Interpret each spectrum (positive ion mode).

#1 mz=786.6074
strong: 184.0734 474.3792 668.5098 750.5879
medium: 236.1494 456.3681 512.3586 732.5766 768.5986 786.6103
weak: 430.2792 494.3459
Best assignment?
Losses from the precursor: H2O to 768.5986, 2 H2O to 750.5879. RT = 483 s

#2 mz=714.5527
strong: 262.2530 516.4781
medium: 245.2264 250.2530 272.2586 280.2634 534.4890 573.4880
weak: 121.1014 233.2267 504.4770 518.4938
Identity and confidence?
A weak lead: HexCer 34:2;O3, C40H75NO9, [M+H]+. RT = 484 s.
Peak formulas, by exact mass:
  233.2267 = C17H29+
  245.2264 = C18H29+
  250.2530 = C17H32N+
  262.2530 = C18H32N+
  272.2586 = C16H34NO2+
  280.2634 = C18H34NO+
  504.4770 = C33H62NO2+
  516.4781 = C34H62NO2+
  518.4938 = C34H64NO2+
  534.4890 = C34H64NO3+
  573.4880 = C37H65O4+

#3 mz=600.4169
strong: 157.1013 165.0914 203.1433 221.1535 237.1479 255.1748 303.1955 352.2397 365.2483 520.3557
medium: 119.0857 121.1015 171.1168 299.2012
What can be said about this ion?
Small ions: 171.1168 C13H15+, 165.0914 C10H13O2+, 157.1013 C12H13+, 121.1015 C9H13+, 119.0857 C9H11+. RT = 484 s

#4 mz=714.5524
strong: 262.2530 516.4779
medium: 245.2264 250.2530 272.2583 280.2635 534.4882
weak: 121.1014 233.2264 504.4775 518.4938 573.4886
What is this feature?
A weak lead: HexCer 34:2;O3, C40H75NO9, [M+H]+. RT = 485 s.
Peak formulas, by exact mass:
  245.2264 = C18H29+
  250.2530 = C17H32N+
  262.2530 = C18H32N+
  272.2583 = C16H34NO2+
  280.2635 = C18H34NO+
  504.4775 = C33H62NO2+
  516.4779 = C34H62NO2+
  518.4938 = C34H64NO2+
  534.4882 = C34H64NO3+
  573.4886 = C37H65O4+

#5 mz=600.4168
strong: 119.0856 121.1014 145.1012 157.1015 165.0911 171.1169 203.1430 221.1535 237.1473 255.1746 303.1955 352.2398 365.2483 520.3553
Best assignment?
Small ions: 171.1169 C13H15+, 157.1015 C12H13+, 145.1012 C11H13+, 121.1014 C9H13+, 119.0856 C9H11+. RT = 485 s

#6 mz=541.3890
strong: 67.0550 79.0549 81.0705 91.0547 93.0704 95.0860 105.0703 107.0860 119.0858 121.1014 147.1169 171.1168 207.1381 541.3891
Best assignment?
Best ion formula, uncertain: C34H53O5+. RT = 486 s.
Peak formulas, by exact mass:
  67.0550 = C5H7+
  79.0549 = C6H7+
  81.0705 = C6H9+
  91.0547 = C7H7+
  93.0704 = C7H9+
  95.0860 = C7H11+
  105.0703 = C8H9+
  107.0860 = C8H11+
  119.0858 = C9H11+
  121.1014 = C9H13+
  147.1169 = C11H15+
  171.1168 = C13H15+
  207.1381 = C13H19O2+
  541.3891 = precursor

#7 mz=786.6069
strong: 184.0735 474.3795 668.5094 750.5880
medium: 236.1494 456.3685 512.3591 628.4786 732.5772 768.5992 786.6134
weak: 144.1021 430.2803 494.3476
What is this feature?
Losses from the precursor: H2O to 768.5992, 2 H2O to 750.5880, 3 H2O to 732.5772. RT = 486 s

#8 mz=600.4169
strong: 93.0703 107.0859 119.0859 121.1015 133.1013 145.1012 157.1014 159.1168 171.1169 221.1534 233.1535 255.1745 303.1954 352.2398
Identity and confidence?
Tentative formulas, best first: C36H59NO4P+ (score 0.23, explains 100%). Small ions: 171.1169 C13H15+, 159.1168 C12H15+, 157.1014 C12H13+, 145.1012 C11H13+, 133.1013 C10H13+, 121.1015 C9H13+, 119.0859 C9H11+, 107.0859 C8H11+, 93.0703 C7H9+. RT = 486 s

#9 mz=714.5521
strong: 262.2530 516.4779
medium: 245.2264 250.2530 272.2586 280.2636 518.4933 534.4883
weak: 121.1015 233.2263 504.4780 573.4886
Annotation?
A weak lead: HexCer 34:2;O3, C40H75NO9, [M+H]+. RT = 487 s.
Peak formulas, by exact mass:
  233.2263 = C17H29+
  245.2264 = C18H29+
  250.2530 = C17H32N+
  262.2530 = C18H32N+
  272.2586 = C16H34NO2+
  280.2636 = C18H34NO+
  504.4780 = C33H62NO2+
  516.4779 = C34H62NO2+
  518.4933 = C34H64NO2+
  534.4883 = C34H64NO3+

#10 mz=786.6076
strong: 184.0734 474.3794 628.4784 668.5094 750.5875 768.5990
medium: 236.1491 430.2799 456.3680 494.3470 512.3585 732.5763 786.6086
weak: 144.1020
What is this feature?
Losses from the precursor: H2O to 768.5990, 2 H2O to 750.5875, 3 H2O to 732.5763. RT = 487 s

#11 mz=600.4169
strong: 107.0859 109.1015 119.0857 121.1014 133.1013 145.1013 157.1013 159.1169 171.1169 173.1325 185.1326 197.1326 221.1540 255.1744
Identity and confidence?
Tentative formulas, best first: C36H59NO4P+ (score 0.22, explains 100%). Small ions: 173.1325 C13H17+, 171.1169 C13H15+, 159.1169 C12H15+, 157.1013 C12H13+, 145.1013 C11H13+, 133.1013 C10H13+, 121.1014 C9H13+, 119.0857 C9H11+, 109.1015 C8H13+, 107.0859 C8H11+. RT = 487 s

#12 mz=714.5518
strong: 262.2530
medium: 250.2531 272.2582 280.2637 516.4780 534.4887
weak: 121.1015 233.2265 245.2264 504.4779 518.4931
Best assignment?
A weak lead: HexCer 34:2;O3, C40H75NO9, [M+H]+. RT = 488 s.
Peak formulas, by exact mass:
  245.2264 = C18H29+
  250.2531 = C17H32N+
  262.2530 = C18H32N+
  272.2582 = C16H34NO2+
  280.2637 = C18H34NO+
  504.4779 = C33H62NO2+
  516.4780 = C34H62NO2+
  518.4931 = C34H64NO2+
  534.4887 = C34H64NO3+

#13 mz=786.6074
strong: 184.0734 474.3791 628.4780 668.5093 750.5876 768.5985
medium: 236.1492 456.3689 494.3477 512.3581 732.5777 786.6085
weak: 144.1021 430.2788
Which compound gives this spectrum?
Losses from the precursor: H2O to 768.5985, 2 H2O to 750.5876, 3 H2O to 732.5777. RT = 488 s

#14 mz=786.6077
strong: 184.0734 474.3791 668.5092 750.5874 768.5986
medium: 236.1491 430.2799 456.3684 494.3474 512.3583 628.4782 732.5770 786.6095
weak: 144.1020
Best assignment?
Losses from the precursor: H2O to 768.5986, 2 H2O to 750.5874, 3 H2O to 732.5770. RT = 489 s

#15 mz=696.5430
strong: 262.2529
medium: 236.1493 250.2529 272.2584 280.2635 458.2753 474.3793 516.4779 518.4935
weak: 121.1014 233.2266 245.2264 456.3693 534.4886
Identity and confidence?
A weak lead: HexCer 34:3;O2, C40H73NO8, [M+H]+. RT = 489 s.
Peak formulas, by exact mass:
  236.1493 = C10H22NO5+
  245.2264 = C18H29+
  250.2529 = C17H32N+
  262.2529 = C18H32N+
  272.2584 = C16H34NO2+
  280.2635 = C18H34NO+
  458.2753 = C23H40NO8+
  474.3793 = C26H52NO6+
  516.4779 = C34H62NO2+
  518.4935 = C34H64NO2+

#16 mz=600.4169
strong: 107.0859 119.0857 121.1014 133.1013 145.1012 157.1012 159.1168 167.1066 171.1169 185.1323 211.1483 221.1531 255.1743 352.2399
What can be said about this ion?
Tentative formulas, best first: C36H59NO4P+ (score 0.22, explains 100%). Small ions: 171.1169 C13H15+, 159.1168 C12H15+, 157.1012 C12H13+, 145.1012 C11H13+, 133.1013 C10H13+, 121.1014 C9H13+, 119.0857 C9H11+, 107.0859 C8H11+. RT = 490 s

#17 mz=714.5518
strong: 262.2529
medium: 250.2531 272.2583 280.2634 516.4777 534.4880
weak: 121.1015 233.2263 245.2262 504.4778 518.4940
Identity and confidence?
A weak lead: HexCer 34:2;O3, C40H75NO9, [M+H]+. RT = 490 s.
Peak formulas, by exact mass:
  245.2262 = C18H29+
  250.2531 = C17H32N+
  262.2529 = C18H32N+
  272.2583 = C16H34NO2+
  280.2634 = C18H34NO+
  504.4778 = C33H62NO2+
  516.4777 = C34H62NO2+
  518.4940 = C34H64NO2+
  534.4880 = C34H64NO3+

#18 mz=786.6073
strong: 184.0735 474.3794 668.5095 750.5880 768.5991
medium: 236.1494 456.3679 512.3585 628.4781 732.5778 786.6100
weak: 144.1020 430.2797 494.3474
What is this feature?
Losses from the precursor: H2O to 768.5991, 2 H2O to 750.5880, 3 H2O to 732.5778. RT = 490 s

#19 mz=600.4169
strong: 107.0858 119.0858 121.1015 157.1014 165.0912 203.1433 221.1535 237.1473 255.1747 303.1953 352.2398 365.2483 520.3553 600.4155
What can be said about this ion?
Small ions: 157.1014 C12H13+, 121.1015 C9H13+, 119.0858 C9H11+, 107.0858 C8H11+. RT = 491 s

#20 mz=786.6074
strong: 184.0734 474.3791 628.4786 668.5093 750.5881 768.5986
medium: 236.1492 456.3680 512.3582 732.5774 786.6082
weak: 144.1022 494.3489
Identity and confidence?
Losses from the precursor: H2O to 768.5986, 2 H2O to 750.5881, 3 H2O to 732.5774. RT = 491 s

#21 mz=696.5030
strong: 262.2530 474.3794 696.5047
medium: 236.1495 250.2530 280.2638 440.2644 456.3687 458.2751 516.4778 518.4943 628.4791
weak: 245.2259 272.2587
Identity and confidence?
Tentative formulas, best first: C39H70NO9+ (score 0.84, explains 100%). If right, neutral C39H69NO9, [M+H]+. Assuming C39H70NO9+: main product ions: 628.4791 C35H66NO8+, 518.4943 C34H64NO2+, 516.4778 C34H62NO2+, 474.3794 C26H52NO6+, 458.2751 C23H40NO8+, 456.3687 C26H50NO5+, 440.2644 C23H38NO7+, 280.2638 C18H34NO+, 272.2587 C16H34NO2+, 262.2530 C18H32N+, 250.2530 C17H32N+, 245.2259 C18H29+, 236.1495 C10H22NO5+. RT = 491 s

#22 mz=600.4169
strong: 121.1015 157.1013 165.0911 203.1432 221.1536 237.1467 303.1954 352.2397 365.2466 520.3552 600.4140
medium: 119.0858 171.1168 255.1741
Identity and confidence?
Small ions: 171.1168 C13H15+, 157.1013 C12H13+, 121.1015 C9H13+, 119.0858 C9H11+. RT = 492 s

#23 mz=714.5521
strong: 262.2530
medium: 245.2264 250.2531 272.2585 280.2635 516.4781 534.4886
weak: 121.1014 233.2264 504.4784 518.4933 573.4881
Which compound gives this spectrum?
A weak lead: HexCer 34:2;O3, C40H75NO9, [M+H]+. RT = 492 s.
Peak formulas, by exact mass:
  233.2264 = C17H29+
  245.2264 = C18H29+
  250.2531 = C17H32N+
  262.2530 = C18H32N+
  272.2585 = C16H34NO2+
  280.2635 = C18H34NO+
  516.4781 = C34H62NO2+
  518.4933 = C34H64NO2+
  534.4886 = C34H64NO3+

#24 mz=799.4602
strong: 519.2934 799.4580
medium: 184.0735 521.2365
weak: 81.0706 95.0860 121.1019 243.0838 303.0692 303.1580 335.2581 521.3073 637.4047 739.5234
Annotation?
Small ions: 95.0860 C7H11+, 81.0706 C6H9+. RT = 492 s

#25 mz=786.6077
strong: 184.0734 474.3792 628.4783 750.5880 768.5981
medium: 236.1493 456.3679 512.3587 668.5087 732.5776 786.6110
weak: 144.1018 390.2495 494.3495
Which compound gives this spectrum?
Losses from the precursor: H2O to 768.5981, 2 H2O to 750.5880, 3 H2O to 732.5776. RT = 492 s

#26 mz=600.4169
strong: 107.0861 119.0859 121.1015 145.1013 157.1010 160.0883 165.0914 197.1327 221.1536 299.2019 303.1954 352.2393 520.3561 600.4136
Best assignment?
Tentative formulas, best first: C36H59NO4P+ (score 0.20, explains 96%). Small ions: 165.0914 C10H13O2+, 157.1010 C12H13+, 145.1013 C11H13+, 121.1015 C9H13+, 119.0859 C9H11+, 107.0861 C8H11+. RT = 493 s

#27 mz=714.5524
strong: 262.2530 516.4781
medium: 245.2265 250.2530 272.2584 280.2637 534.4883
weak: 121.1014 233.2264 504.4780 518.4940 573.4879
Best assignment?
A weak lead: HexCer 34:2;O3, C40H75NO9, [M+H]+. RT = 493 s.
Peak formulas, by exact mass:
  245.2265 = C18H29+
  250.2530 = C17H32N+
  262.2530 = C18H32N+
  272.2584 = C16H34NO2+
  280.2637 = C18H34NO+
  504.4780 = C33H62NO2+
  516.4781 = C34H62NO2+
  518.4940 = C34H64NO2+
  534.4883 = C34H64NO3+
  573.4879 = C37H65O4+

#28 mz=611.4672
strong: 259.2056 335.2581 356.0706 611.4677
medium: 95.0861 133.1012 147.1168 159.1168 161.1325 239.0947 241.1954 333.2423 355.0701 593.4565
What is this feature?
Best ion formula, uncertain: C39H63O5+. RT = 493 s.
Peak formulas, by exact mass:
  95.0861 = C7H11+
  133.1012 = C10H13+
  147.1168 = C11H15+
  159.1168 = C12H15+
  161.1325 = C12H17+
  241.1954 = C18H25+
  259.2056 = C18H27O+
  333.2423 = C21H33O3+
  335.2581 = C21H35O3+
  593.4565 = C39H61O4+ (loss of H2O)
  611.4677 = precursor

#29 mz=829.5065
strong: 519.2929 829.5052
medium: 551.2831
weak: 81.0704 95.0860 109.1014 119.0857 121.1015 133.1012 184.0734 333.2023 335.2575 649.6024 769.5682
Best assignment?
Small ions: 121.1015 C9H13+, 95.0860 C7H11+, 81.0704 C6H9+. RT = 493 s

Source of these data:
Source given for the study: Viridiplantae
Acquired on: Orbitrap Fusion
Run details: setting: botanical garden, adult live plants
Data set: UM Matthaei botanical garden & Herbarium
